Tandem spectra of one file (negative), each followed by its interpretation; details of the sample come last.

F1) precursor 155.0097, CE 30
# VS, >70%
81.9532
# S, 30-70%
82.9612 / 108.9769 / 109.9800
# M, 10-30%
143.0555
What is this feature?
Likely inorganic or metal-containing ion. Estimated probability 0.80. The spectrum may be mixed. It comes off at 159 s.

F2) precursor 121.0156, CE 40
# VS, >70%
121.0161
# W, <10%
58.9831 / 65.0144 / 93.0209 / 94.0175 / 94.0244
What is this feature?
Ion formula probably C4HN4O-. It comes off at 159 s.

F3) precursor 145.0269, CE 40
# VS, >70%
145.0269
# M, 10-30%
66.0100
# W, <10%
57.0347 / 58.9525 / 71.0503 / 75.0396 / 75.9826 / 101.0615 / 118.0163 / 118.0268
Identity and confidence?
Composition C5HN6-; not identified further. This scan alone may not settle the call. It comes off at 159 s.

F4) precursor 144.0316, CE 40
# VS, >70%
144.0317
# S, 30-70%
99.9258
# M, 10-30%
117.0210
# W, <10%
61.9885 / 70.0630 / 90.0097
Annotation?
Ion formula probably C6H2N5-. It comes off at 160 s.

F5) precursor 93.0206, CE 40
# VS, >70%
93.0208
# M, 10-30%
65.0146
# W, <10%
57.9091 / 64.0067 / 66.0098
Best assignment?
C3HN4-; most likely C3H2N4 as [M-H]-. No structure assigned. It comes off at 161 s.

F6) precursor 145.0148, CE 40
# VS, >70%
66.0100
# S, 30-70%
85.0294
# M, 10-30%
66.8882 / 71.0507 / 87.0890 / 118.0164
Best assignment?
Small ions: 85.0294 C4H5O2-. The spectrum may be mixed. It comes off at 161 s.

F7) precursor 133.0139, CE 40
# VS, >70%
115.0037 [C4H3O4- (loss of H2O)]
# S, 30-70%
57.0347 / 59.0140 [C2H3O2- (loss of C2H2O3)] / 71.0140 [C3H3O2- (loss of CH2O3)] / 115.9209 / 133.0146 [precursor]
# M, 10-30%
72.9934 [C2HO3- (loss of C2H4O2)] / 89.0244 [C3H5O3- (loss of CO2)] / 100.9334
Best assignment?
Composition C4H5O5-; not identified further. This scan alone may not settle the call. Estimated probability 0.97. The spectrum may be mixed. It comes off at 162 s.

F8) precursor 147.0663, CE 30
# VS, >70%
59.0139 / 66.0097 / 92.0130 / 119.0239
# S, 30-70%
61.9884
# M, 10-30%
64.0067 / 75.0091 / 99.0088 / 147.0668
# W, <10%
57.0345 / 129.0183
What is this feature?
Composition C6H11O4-; not identified further. The spectrum may be mixed. It comes off at 163 s.

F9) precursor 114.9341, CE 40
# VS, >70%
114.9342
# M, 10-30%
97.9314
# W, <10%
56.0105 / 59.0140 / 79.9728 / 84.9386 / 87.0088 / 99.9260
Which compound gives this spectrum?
No annotation. It comes off at 163 s.

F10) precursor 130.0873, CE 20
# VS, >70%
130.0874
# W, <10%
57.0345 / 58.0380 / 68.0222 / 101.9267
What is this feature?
Composition C6H12NO2-; not identified further. It comes off at 163 s.

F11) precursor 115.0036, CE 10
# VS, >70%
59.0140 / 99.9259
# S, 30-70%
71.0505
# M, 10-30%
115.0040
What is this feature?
C4H3O4-; most likely C4H4O4 as [M-H]-. No structure assigned. The spectrum may be mixed. It comes off at 163 s.

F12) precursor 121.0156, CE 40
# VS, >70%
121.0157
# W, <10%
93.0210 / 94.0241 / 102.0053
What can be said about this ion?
Ion formula probably C4HN4O-. This scan alone may not settle the call. It comes off at 165 s.

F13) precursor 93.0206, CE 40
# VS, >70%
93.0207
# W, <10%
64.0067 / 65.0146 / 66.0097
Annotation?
C3HN4-; most likely C3H2N4 as [M-H]-. No structure assigned. It comes off at 166 s.

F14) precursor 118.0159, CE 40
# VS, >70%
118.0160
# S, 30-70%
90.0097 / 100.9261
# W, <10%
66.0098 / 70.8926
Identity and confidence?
Ion formula probably C4N5-. The spectrum may be mixed. It comes off at 167 s.

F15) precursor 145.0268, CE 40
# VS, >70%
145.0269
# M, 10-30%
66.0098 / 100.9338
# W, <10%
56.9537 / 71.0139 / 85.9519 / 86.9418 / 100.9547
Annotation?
Likely inorganic or metal-containing ion. Estimated probability 0.65. It comes off at 167 s.

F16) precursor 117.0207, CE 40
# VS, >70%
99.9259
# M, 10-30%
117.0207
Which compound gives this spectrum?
Composition C5HN4-; not identified further. May be an in-source fragment. The spectrum may be mixed. It comes off at 167 s.

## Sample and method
Instrument: Thermo Orbitrap Exploris 120
Run type: pooled QC
Sample: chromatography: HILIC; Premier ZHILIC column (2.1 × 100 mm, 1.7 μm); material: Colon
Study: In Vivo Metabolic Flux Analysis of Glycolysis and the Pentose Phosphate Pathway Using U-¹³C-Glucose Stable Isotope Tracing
